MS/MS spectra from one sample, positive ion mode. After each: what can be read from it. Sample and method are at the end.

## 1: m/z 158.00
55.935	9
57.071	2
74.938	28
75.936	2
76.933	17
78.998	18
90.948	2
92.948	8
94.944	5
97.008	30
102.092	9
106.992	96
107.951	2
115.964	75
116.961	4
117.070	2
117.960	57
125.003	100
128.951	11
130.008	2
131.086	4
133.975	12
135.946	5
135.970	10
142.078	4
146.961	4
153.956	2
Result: Reads as inorganic or metal-containing ion. A better scan would help confirm this. Retention time: 5.8 min.

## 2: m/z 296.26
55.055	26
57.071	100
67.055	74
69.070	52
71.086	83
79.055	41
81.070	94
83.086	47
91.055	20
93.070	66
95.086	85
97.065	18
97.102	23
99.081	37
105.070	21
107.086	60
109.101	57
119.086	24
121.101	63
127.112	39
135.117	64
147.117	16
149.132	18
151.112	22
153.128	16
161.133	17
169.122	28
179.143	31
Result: Fragments with one fitting formula: 169.122 C10H17O2+, 153.128 C10H17O+, 151.112 C10H15O+, 149.132 C11H17+, 127.112 C8H15O+, 109.101 C8H13+, 107.086 C8H11+, 99.081 C6H11O+, 97.102 C7H13+, 97.065 C6H9O+, 95.086 C7H11+, 93.070 C7H9+, 91.055 C7H7+, 83.086 C6H11+, 81.070 C6H9+, 79.055 C6H7+, 71.086 C5H11+, 69.070 C5H9+, 67.055 C5H7+. Possible markers: 91.055 (benzyl or tropylium). Retention time: 5.9 min.

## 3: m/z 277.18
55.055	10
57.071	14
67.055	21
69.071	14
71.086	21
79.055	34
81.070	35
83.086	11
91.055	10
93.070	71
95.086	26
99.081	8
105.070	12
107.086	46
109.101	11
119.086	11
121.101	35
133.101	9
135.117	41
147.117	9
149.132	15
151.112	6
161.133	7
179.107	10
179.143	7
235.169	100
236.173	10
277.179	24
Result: Fragments with one fitting formula: 161.133 C12H17+, 151.112 C10H15O+, 149.132 C11H17+, 119.086 C9H11+, 109.101 C8H13+, 107.086 C8H11+, 105.070 C8H9+, 99.081 C6H11O+, 95.086 C7H11+, 93.070 C7H9+, 91.055 C7H7+, 83.086 C6H11+, 81.070 C6H9+, 79.055 C6H7+, 71.086 C5H11+, 69.071 C5H9+, 67.055 C5H7+. Retention time: 5.9 min.

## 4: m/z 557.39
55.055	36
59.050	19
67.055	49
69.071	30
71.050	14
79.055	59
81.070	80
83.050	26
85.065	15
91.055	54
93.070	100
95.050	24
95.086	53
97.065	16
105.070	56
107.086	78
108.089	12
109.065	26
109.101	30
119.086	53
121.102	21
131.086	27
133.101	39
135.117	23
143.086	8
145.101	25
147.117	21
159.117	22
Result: Best ion formula, uncertain: C30H54NO8+. What was isolated is the M+1 isotope of that ion. Retention time: 5.9 min.

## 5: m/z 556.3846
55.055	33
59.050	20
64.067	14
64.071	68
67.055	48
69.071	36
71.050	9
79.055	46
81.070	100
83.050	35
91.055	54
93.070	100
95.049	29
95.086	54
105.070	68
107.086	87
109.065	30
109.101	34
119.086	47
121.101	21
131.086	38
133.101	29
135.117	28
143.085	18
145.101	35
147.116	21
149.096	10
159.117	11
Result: Fragments with one fitting formula: 159.117 C12H15+, 149.096 C10H13O+, 131.086 C10H11+, 119.086 C9H11+, 109.101 C8H13+, 109.065 C7H9O+, 107.086 C8H11+, 105.070 C8H9+, 95.086 C7H11+, 95.049 C6H7O+, 93.070 C7H9+, 91.055 C7H7+, 81.070 C6H9+, 79.055 C6H7+, 71.050 C4H7O+, 59.050 C3H7O+. Possible markers: 91.055 (benzyl or tropylium). Retention time: 5.9 min.

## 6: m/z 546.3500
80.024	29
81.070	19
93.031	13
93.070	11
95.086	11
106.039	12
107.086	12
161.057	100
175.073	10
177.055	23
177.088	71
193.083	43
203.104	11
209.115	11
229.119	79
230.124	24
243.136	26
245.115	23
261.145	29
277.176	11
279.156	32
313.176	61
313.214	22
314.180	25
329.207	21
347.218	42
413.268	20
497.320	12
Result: Fragments with one fitting formula: 107.086 C8H11+, 95.086 C7H11+, 93.070 C7H9+, 81.070 C6H9+. Retention time: 5.9 min.

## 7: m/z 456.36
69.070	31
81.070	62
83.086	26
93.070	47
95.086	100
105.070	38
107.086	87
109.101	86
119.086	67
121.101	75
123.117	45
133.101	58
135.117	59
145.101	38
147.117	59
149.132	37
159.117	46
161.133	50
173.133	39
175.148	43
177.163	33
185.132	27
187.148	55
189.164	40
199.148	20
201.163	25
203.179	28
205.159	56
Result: Fragments with one fitting formula: 173.133 C13H17+, 161.133 C12H17+, 159.117 C12H15+, 149.132 C11H17+, 123.117 C9H15+, 119.086 C9H11+, 109.101 C8H13+, 107.086 C8H11+, 105.070 C8H9+, 95.086 C7H11+, 93.070 C7H9+, 83.086 C6H11+, 81.070 C6H9+, 69.070 C5H9+. Retention time: 5.9 min.

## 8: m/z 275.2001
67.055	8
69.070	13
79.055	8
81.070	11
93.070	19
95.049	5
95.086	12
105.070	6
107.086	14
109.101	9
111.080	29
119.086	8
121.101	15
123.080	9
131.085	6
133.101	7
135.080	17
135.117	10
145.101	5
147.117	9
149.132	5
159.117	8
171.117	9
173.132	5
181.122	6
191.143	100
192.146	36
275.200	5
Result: Fragments with one fitting formula: 173.132 C13H17+, 171.117 C13H15+, 159.117 C12H15+, 135.080 C9H11O+, 131.085 C10H11+, 123.080 C8H11O+, 119.086 C9H11+, 111.080 C7H11O+, 109.101 C8H13+, 107.086 C8H11+, 105.070 C8H9+, 95.086 C7H11+, 95.049 C6H7O+, 93.070 C7H9+, 81.070 C6H9+, 79.055 C6H7+, 69.070 C5H9+, 67.055 C5H7+. Retention time: 5.9 min.

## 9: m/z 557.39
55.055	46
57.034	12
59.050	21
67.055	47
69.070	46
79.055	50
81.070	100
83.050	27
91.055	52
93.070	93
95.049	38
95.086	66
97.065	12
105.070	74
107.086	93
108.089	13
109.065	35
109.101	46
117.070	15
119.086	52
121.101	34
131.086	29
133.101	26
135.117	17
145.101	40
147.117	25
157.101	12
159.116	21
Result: Best ion formula, uncertain: C30H54NO8+. What was isolated is the M+1 isotope of that ion. Retention time: 5.9 min.

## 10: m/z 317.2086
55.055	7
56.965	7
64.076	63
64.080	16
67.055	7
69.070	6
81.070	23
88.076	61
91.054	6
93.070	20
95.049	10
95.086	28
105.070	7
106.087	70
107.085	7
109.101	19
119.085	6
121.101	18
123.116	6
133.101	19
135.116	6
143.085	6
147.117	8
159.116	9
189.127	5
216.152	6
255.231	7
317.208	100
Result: Fragments with one fitting formula: 119.085 C9H11+, 109.101 C8H13+, 107.085 C8H11+, 106.087 C4H12NO2+, 105.070 C8H9+, 95.086 C7H11+, 95.049 C6H7O+, 93.070 C7H9+, 91.054 C7H7+, 88.076 C4H10NO+, 81.070 C6H9+, 69.070 C5H9+, 67.055 C5H7+. Retention time: 5.9 min.

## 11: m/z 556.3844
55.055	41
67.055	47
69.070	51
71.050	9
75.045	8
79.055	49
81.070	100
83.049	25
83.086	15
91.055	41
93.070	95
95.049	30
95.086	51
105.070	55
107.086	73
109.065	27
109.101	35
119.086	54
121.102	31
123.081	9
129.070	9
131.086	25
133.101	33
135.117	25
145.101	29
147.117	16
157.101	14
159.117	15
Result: Fragments with one fitting formula: 159.117 C12H15+, 157.101 C12H13+, 131.086 C10H11+, 129.070 C10H9+, 123.081 C8H11O+, 119.086 C9H11+, 109.101 C8H13+, 109.065 C7H9O+, 107.086 C8H11+, 105.070 C8H9+, 95.086 C7H11+, 95.049 C6H7O+, 93.070 C7H9+, 91.055 C7H7+, 83.086 C6H11+, 83.049 C5H7O+, 81.070 C6H9+, 79.055 C6H7+, 75.045 C3H7O2+, 71.050 C4H7O+, 69.070 C5H9+, 67.055 C5H7+. Possible markers: 91.055 (benzyl or tropylium). Retention time: 5.9 min.

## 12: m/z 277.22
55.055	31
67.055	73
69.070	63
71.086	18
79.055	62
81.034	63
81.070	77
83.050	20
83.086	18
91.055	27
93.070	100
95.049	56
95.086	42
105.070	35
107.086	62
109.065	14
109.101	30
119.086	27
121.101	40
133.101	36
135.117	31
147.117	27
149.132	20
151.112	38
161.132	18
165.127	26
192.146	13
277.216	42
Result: Fragments with one fitting formula: 71.086 C5H11+, 69.070 C5H9+, 67.055 C5H7+. Retention time: 5.9 min.

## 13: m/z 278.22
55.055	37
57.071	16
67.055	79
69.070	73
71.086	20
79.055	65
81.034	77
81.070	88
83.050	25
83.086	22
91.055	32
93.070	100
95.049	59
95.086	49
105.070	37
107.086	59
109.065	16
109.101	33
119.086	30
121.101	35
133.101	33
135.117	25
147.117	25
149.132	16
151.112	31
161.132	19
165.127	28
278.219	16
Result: Best ion formula, uncertain: C18H29O2+. What was isolated is the M+1 isotope of that ion. Retention time: 5.9 min.

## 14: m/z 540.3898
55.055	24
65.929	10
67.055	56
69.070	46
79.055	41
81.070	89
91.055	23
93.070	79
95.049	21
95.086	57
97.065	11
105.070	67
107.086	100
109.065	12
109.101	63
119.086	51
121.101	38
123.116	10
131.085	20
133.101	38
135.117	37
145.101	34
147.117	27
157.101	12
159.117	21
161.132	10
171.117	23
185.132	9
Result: Fragments with one fitting formula: 171.117 C13H15+, 161.132 C12H17+, 159.117 C12H15+, 157.101 C12H13+, 131.085 C10H11+, 123.116 C9H15+, 119.086 C9H11+, 109.101 C8H13+, 109.065 C7H9O+, 107.086 C8H11+, 105.070 C8H9+, 97.065 C6H9O+, 95.086 C7H11+, 95.049 C6H7O+, 93.070 C7H9+, 91.055 C7H7+, 81.070 C6H9+, 79.055 C6H7+, 69.070 C5H9+, 67.055 C5H7+, 55.055 C4H7+. Possible markers: 91.055 (benzyl or tropylium). Retention time: 6.0 min.

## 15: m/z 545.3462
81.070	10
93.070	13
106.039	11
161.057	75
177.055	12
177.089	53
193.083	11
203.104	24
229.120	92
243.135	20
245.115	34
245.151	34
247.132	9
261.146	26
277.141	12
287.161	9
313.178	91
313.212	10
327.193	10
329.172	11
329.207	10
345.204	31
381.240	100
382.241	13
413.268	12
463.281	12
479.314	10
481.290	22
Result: Fragments with one fitting formula: 93.070 C7H9+, 81.070 C6H9+. Retention time: 6.0 min.

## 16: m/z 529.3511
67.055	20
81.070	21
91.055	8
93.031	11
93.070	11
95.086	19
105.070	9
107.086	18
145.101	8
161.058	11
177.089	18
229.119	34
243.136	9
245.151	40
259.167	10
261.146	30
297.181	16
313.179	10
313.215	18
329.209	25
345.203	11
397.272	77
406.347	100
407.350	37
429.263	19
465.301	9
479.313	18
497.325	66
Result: Fragments with one fitting formula: 107.086 C8H11+, 105.070 C8H9+, 95.086 C7H11+, 93.070 C7H9+, 91.055 C7H7+, 81.070 C6H9+, 67.055 C5H7+. Retention time: 6.0 min.

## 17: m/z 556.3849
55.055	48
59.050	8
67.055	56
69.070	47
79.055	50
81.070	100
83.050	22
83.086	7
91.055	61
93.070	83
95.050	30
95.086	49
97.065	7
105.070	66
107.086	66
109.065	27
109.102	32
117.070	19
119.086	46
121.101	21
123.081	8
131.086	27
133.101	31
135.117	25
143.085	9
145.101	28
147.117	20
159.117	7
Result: Fragments with one fitting formula: 159.117 C12H15+, 143.085 C11H11+, 131.086 C10H11+, 123.081 C8H11O+, 119.086 C9H11+, 117.070 C9H9+, 109.102 C8H13+, 109.065 C7H9O+, 107.086 C8H11+, 105.070 C8H9+, 97.065 C6H9O+, 95.086 C7H11+, 95.050 C6H7O+, 93.070 C7H9+, 91.055 C7H7+, 83.086 C6H11+, 83.050 C5H7O+, 81.070 C6H9+, 79.055 C6H7+, 69.070 C5H9+, 67.055 C5H7+. Possible markers: 91.055 (benzyl or tropylium). Retention time: 6.0 min.

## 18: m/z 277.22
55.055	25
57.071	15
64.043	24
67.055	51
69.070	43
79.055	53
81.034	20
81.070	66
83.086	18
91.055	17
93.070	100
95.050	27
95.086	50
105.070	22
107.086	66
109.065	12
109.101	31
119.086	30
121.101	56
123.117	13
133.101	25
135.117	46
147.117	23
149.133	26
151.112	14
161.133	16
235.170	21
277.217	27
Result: Fragments with one fitting formula: 69.070 C5H9+, 67.055 C5H7+. Retention time: 6.0 min.

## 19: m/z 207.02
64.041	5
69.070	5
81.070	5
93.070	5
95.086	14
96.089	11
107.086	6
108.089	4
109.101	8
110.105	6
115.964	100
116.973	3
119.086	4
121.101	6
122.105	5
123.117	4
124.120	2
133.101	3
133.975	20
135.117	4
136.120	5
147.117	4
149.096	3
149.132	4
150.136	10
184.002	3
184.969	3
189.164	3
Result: Reads as inorganic or metal-containing ion. A better scan would help confirm this. Retention time: 6.0 min.

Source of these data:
Source: Euphorbiaceae
Instrument: Q-Exactive Plus
Preparation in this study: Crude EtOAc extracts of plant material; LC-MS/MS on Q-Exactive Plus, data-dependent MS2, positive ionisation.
Sample metadata: setting: New Caledonia; extract: ethyl acetate; method: Q-Exactive Plus, ddMS2, positive mode; material: plant crude extract
Title: New Caledonian Euphorbiaceae part2
Repository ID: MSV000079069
